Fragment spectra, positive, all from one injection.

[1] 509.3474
{"productMz": [81.0696, 95.0853, 97.1010, 107.0854, 109.1011, 113.0959, 123.1167, 125.0960, 141.1272, 155.1066, 203.1277, 223.2056, 251.2006, 509.3472], "h": [9, 7, 20, 10, 8, 6, 6, 44, 16, 27, 13, 15, 18, 100], "ion": ["C6H9+", "C7H11+", "C7H13+", "C8H11+", "C8H13+", "C7H13O+", "C9H15+", "C8H13O+", "C9H17O+", "C9H15O2+", "C10H19O4+", "C15H27O+", "C16H27O2+", "precursor"]}
Which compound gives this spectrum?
Tentative composition C29H49O7+. RT 10.7 min.

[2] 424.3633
{"productMz": [69.0697, 71.0853, 73.0646, 85.1008, 89.0594, 95.0854, 99.1165, 133.0857, 149.0232, 163.0746, 177.1118, 239.1484, 257.2473, 407.3365], "h": [5, 27, 6, 18, 100, 4, 5, 50, 10, 4, 13, 17, 6, 52], "ion": ["C5H9+", "C5H11+", "C4H9O+", "C6H13+", "", "", "C7H15+", "", "", "", "", "C10H23O6+", "", "C22H47O6+ loss of NH3"]}
What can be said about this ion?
Likely Laureth-5, CCCCCCCCCCCCOCCOCCOCCOCCOCCO or a close isomer (C22H46O6, [M+NH4]+). Likely class: Organooxygen compounds. RT 10.9 min.
Possible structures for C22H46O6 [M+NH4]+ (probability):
- Laureth-5, CCCCCCCCCCCCOCCOCCOCCOCCOCCO 0.79
- something else 0.21

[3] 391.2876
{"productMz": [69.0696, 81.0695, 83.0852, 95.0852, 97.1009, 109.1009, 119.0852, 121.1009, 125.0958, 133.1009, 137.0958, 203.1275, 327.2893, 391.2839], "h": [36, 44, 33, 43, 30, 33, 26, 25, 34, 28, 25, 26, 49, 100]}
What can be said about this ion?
Tentative composition C20H40NO6+. What was isolated is the M+1 isotope of that ion. RT 10.6 min.

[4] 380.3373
{"productMz": [69.0697, 71.0852, 73.0645, 83.0851, 85.1007, 89.0593, 107.0698, 130.0859, 133.0855, 151.0959, 177.1118, 195.1222, 257.2472, 363.3100], "h": [3, 27, 4, 4, 20, 100, 7, 4, 50, 9, 12, 50, 6, 77], "ion": ["", "C5H11+", "C4H9O+", "", "C6H13+", "", "C4H11O3+", "", "", "C6H15O4+", "", "C8H19O5+", "", "C20H43O5+ loss of NH3"]}
Which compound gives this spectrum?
Likely 3,6,9,12-Tetraoxatetracosan-1-ol, CCCCCCCCCCCCOCCOCCOCCOCCO or a close isomer (C20H42O5, [M+NH4]+). Likely class: Organooxygen compounds. RT 10.9 min.
Possible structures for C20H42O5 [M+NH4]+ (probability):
- 3,6,9,12-Tetraoxatetracosan-1-ol, CCCCCCCCCCCCOCCOCCOCCOCCO 0.81
- 2-[2-[2-[2-(3-methylundecoxy)ethoxy]ethoxy]ethoxy]ethanol, CCCCCCCCC(C)CCOCCOCCOCCOCCO 0.06
- something else 0.13

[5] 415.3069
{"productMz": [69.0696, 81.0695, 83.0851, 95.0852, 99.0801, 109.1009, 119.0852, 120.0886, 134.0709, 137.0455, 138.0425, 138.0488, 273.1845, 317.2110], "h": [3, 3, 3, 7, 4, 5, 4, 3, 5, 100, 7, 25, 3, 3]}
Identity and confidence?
Formula candidates: C24H39N4O2+, score 0.34. Low-mass fragments fit 137.0455 C5H5N4O+, 109.1009 C8H13+, 95.0852 C7H11+. RT 10.5 min.

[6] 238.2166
{"productMz": [69.0696, 81.0696, 89.0594, 93.0696, 95.0852, 100.1117, 101.1151, 109.1008, 121.1009, 122.1043, 138.1275, 139.1308, 169.1009, 197.1322], "h": [16, 18, 14, 14, 19, 25, 17, 11, 33, 39, 69, 100, 11, 13], "ion": ["C5H9+", "C6H9+", "", "C7H9+", "C7H11+", "C6H14N+", "", "C8H13+", "C9H13+", "", "C9H16N+", "", "", ""]}
What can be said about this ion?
Tentative composition C15H28NO+. RT 10.7 min.

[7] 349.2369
{"productMz": [71.0852, 85.1008, 89.0594, 95.0851, 107.0699, 107.0853, 109.1009, 121.1009, 133.0856, 151.0962, 177.1118, 195.1224, 317.2110, 349.2352], "h": [26, 21, 100, 7, 6, 6, 7, 6, 34, 6, 6, 22, 13, 93], "ion": ["C5H11+", "C6H13+", "", "C7H11+", "C4H11O3+", "C8H11+", "C8H13+", "C9H13+", "", "C6H15O4+", "", "", "C20H29O3+ loss of CH4O", "precursor"]}
Identity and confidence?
C21H33O4+; most likely C21H32O4 as [M+H]+. No structure assigned. RT 10.5 min.

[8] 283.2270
{"productMz": [67.0540, 69.0696, 81.0696, 93.0696, 95.0852, 97.1009, 107.0852, 109.1009, 121.1009, 125.0958, 135.1166, 205.1948, 251.2003, 283.2254], "h": [40, 54, 72, 54, 65, 34, 54, 51, 63, 100, 46, 42, 75, 37], "ion": ["C5H7+", "C5H9+", "C6H9+", "C7H9+", "C7H11+", "C7H13+", "C8H11+", "C8H13+", "C9H13+", "C8H13O+", "C10H15+", "C15H25+ loss of C2H6O3", "C16H27O2+ loss of CH4O", "precursor"]}
What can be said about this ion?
A weak lead: FA 16:2;O methyl ester, C17H30O3, [M+H]+. RT 10.7 min.

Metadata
Acquired on: Orbitrap Fusion Lumos
Material: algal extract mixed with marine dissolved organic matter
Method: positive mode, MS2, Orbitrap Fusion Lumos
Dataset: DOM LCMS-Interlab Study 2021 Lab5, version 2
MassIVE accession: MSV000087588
